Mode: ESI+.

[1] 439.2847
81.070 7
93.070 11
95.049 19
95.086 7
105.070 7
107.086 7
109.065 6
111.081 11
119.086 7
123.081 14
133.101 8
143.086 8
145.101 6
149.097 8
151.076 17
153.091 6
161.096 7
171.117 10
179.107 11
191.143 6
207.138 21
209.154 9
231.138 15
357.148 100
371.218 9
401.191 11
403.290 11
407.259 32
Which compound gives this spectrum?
Tentative composition C28H39O4+. Estimated probability 0.63. Retention 10.4 min.
Annotated peaks: 81.070: C6H9+; 93.070: C7H9+; 95.049: C6H7O+; 95.086: C7H11+; 105.070: C8H9+; 107.086: C8H11+; 109.065: C7H9O+; 111.081: C7H11O+; 119.086: C9H11+; 123.081: C8H11O+; 133.101: C10H13+; 143.086: C11H11+; 145.101: C11H13+; 149.097: C10H13O+; 151.076: C9H11O2+; 153.091: C9H13O2+; 161.096: C11H13O+; 171.117: C13H15+; 179.107: C11H15O2+; 191.143: C13H19O+; 207.138: C13H19O2+; 209.154: C13H21O2+; 231.138: C15H19O2+; 407.259: C27H35O3+ (loss of CH4O)

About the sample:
Species: Pseudo-nitzschia galaxiae
MS platform: Q-Exactive
Run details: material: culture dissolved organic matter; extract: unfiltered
Project: Pseudonitzschia Metabolomes
Keywords: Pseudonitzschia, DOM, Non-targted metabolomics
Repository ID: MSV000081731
